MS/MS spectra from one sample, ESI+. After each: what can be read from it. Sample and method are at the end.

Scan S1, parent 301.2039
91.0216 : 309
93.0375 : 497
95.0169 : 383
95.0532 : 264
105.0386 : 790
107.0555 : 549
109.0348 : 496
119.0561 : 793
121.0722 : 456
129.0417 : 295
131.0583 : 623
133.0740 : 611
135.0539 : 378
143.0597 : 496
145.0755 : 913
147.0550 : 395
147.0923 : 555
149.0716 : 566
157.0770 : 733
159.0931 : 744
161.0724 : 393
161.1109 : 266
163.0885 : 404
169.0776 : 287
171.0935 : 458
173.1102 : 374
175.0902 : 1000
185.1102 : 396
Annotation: Low-mass fragments fit 147.0923 C9H11N2+. RT = 189 s

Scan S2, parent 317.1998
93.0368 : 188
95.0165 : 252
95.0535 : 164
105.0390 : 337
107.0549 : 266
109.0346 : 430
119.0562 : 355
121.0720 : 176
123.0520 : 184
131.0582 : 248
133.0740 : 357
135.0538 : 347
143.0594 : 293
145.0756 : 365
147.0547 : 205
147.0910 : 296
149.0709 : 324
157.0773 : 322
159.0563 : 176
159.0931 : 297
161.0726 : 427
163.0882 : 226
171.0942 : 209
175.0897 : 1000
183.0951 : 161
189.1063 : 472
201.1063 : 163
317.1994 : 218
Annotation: Low-mass fragments fit 145.0756 C9H9N2+. RT = 190 s

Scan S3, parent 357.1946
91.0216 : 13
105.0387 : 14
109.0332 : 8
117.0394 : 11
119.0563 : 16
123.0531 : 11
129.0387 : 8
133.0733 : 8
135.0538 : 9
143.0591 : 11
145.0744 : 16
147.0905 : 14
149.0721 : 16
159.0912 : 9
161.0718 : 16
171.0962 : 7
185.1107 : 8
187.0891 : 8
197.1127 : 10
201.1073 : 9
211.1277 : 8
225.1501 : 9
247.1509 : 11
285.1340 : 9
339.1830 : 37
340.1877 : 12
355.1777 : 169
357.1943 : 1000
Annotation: Neutral losses: H2O to 339.1830. Tentative formulas, best first: C17H30N2O4P+ (score 0.70, explains 36%). If right, neutral C17H29N2O4P, [M+H]+. RT = 191 s

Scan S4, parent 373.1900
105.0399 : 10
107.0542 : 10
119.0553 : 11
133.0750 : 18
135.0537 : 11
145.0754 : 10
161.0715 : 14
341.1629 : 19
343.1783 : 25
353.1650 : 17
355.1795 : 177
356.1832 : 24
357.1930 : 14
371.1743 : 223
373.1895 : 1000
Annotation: Neutral losses: H2O to 355.1795, CH2O to 343.1783. RT = 191 s

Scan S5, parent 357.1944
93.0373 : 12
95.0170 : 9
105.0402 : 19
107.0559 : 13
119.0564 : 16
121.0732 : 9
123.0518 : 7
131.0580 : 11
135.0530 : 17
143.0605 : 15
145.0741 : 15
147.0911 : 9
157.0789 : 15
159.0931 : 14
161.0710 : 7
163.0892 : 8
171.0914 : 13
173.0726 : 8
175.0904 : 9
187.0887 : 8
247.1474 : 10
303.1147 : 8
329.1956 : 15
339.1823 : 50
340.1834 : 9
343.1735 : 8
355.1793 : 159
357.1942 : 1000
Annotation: Neutral losses: H2O to 339.1823. Tentative formulas, best first: C17H30N2O4P+ (score 0.68, explains 53%); C22H26N2NaO+ (score 0.08, explains 57%). If right, neutral C17H29N2O4P, [M+H]+. If C17H30N2O4P+: fragments: 339.1823 C17H28N2O3P+, 171.0914 C11H11N2+, 161.0710 C9H9N2O+, 147.0911 C9H11N2+, 143.0605 C9H7N2+. RT = 192 s

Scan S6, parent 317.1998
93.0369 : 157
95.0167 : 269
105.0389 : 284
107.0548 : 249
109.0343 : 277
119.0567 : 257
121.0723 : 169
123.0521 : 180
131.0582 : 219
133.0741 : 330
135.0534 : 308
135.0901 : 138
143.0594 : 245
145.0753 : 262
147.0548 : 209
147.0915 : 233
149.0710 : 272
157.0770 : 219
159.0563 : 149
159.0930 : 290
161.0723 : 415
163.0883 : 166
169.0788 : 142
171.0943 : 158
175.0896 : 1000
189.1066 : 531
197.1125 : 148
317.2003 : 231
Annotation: Low-mass fragments fit 147.0915 C9H11N2+. RT = 193 s

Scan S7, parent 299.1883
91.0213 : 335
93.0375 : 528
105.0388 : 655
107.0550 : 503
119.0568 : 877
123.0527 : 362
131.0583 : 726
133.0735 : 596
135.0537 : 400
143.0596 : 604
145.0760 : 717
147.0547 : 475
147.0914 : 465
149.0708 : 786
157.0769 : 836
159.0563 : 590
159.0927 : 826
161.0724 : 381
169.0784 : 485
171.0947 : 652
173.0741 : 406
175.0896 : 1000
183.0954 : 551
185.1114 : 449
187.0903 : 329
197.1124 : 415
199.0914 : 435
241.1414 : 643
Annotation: Low-mass fragments fit 147.0914 C9H11N2+, 145.0760 C9H9N2+. RT = 193 s

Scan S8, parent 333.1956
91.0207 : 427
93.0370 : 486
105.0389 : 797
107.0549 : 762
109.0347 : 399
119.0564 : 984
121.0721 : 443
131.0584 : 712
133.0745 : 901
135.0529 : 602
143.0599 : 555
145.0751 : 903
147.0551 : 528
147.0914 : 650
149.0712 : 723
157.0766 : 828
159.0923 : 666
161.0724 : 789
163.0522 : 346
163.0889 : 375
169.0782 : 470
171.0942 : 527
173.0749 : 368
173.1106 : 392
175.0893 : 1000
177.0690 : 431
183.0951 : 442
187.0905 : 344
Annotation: Low-mass fragments fit 147.0914 C9H11N2+, 143.0599 C9H7N2+. RT = 195 s

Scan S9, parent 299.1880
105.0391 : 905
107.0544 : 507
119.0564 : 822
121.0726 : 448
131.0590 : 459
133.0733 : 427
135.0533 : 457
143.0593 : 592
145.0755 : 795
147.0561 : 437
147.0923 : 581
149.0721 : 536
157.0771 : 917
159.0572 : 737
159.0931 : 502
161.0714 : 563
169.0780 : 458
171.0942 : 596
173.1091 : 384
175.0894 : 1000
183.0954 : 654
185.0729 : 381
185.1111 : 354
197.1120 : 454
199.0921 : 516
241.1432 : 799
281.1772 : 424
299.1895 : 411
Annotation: Neutral losses: H2O to 281.1772. Low-mass fragments fit 145.0755 C9H9N2+. RT = 195 s

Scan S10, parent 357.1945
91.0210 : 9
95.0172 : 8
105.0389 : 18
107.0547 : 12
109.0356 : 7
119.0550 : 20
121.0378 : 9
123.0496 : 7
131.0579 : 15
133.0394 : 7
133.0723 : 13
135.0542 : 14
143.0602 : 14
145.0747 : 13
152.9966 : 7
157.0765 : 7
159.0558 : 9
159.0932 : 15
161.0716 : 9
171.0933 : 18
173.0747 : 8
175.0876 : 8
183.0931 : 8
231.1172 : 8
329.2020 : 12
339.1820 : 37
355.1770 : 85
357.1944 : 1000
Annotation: Tentative formulas, best first: C17H30N2O4P+ (score 0.58, explains 47%). If right, neutral C17H29N2O4P, [M+H]+. If C17H30N2O4P+: peaks explained: 339.1820 C17H28N2O3P+, 159.0558 C9H7N2O+, 143.0602 C9H7N2+, 133.0394 C7H5N2O+. RT = 196 s

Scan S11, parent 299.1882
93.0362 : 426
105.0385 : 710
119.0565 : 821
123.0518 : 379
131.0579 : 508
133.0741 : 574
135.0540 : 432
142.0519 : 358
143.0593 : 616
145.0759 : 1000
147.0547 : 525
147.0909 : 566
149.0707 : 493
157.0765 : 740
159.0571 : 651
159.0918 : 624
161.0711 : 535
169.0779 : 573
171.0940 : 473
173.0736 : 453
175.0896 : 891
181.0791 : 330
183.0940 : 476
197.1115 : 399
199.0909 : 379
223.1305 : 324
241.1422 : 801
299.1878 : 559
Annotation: Low-mass fragments fit 145.0759 C9H9N2+. RT = 196 s

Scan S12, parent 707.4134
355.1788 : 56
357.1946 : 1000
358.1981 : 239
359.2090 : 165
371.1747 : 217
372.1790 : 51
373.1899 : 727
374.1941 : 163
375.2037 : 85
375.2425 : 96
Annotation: Tentative formulas, best first: C37H59N2O11+ (score 0.16, explains 98%). RT = 197 s

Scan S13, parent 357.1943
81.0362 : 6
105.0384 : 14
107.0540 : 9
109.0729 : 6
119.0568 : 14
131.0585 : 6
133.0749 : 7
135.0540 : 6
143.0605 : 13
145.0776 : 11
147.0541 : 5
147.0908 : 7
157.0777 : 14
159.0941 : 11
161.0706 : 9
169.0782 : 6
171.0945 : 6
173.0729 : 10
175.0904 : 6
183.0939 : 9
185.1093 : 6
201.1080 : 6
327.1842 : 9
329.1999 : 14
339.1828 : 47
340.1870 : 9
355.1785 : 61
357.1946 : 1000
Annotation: Neutral losses: H2O to 339.1828, CO to 329.1999, CH2O to 327.1842. Tentative formulas, best first: C17H30N2O4P+ (score 0.79, explains 65%). If right, neutral C17H29N2O4P, [M+H]+. If C17H30N2O4P+: fragments: 339.1828 C17H28N2O3P+, 329.1999 C16H30N2O3P+, 327.1842 C16H28N2O3P+, 161.0706 C9H9N2O+, 147.0908 C9H11N2+, 143.0605 C9H7N2+. RT = 197 s

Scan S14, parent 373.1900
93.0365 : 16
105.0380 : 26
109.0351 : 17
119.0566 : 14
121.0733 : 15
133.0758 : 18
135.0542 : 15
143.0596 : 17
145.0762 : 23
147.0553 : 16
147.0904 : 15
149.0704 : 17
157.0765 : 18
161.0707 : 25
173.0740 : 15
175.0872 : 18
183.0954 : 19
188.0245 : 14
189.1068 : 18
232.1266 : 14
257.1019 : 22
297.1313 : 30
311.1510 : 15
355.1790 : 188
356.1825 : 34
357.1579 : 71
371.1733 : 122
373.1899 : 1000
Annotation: Neutral losses: H2O to 355.1790. Low-mass fragments fit 145.0762 C9H9N2+. RT = 198 s

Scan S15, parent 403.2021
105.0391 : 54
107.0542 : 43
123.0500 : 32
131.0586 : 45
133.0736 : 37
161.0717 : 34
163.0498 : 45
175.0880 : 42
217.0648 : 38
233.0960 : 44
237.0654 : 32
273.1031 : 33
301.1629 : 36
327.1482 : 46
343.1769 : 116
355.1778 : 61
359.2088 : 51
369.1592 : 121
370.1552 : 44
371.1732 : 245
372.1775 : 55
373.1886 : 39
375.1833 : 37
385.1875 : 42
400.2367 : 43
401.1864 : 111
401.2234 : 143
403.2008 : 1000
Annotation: No annotation. RT = 198 s

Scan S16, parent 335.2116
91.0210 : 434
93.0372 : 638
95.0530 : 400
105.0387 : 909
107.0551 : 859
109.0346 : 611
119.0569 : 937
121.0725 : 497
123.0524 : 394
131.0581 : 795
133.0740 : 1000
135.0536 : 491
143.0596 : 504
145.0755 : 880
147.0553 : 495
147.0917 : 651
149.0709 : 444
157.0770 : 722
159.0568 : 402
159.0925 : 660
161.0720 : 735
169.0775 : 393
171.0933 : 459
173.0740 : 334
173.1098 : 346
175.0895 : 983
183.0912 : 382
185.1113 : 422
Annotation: Low-mass fragments fit 147.0917 C9H11N2+, 145.0755 C9H9N2+. RT = 199 s

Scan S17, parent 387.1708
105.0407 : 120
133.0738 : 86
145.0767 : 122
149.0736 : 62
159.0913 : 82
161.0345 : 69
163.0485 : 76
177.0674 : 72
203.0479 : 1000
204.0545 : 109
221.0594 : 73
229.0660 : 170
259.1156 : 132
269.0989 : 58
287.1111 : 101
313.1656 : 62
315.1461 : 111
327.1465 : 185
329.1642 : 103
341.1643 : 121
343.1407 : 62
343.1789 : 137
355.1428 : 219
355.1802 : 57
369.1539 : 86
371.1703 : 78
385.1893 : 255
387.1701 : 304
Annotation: Neutral losses: CH4O to 355.1428, CH2O2 to 341.1643. RT = 199 s

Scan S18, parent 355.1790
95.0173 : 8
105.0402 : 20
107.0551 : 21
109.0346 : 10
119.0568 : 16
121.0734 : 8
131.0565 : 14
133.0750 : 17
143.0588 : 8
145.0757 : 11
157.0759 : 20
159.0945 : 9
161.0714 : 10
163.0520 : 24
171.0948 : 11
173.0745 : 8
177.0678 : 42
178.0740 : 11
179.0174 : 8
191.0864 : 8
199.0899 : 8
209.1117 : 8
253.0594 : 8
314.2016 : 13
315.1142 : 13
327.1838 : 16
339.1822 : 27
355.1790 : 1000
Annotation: Neutral losses: CO to 327.1838. Tentative formulas, best first: C17H28N2O4P+ (score 0.51, explains 44%). If right, neutral C17H27N2O4P, [M+H]+. If C17H28N2O4P+: peaks explained: 327.1838 C16H28N2O3P+, 191.0864 C15H11+, 177.0678 C7H14O3P+, 163.0520 C6H12O3P+, 161.0714 C9H9N2O+, 145.0757 C9H9N2+, 143.0588 C2H12N2O3P+. RT = 201 s

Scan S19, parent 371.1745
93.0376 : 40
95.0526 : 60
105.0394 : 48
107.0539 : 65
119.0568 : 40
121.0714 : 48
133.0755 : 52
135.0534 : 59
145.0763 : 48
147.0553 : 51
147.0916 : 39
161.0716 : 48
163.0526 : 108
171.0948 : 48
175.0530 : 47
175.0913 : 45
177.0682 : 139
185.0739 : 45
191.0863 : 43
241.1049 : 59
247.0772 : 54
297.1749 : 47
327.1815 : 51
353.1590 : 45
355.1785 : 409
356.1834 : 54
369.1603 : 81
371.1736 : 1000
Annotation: Low-mass fragments fit 147.0916 C9H11N2+, 145.0763 C9H9N2+. RT = 201 s

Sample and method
Sample origin: Sarcophyton glaucum
Mass spectrometer: maXis
Preparation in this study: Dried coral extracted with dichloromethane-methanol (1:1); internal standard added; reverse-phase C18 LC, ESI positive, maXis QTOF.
Genotype: clade D
Latitude and longitude as deposited: 7.54 N, 134.47 E
Material: soft coral tissue, dried
Method: C18 reverse phase, ESI positive, maXis
Extract: dichloromethane-methanol (1:1)
Study: Sarcophyton coral samples from Palau
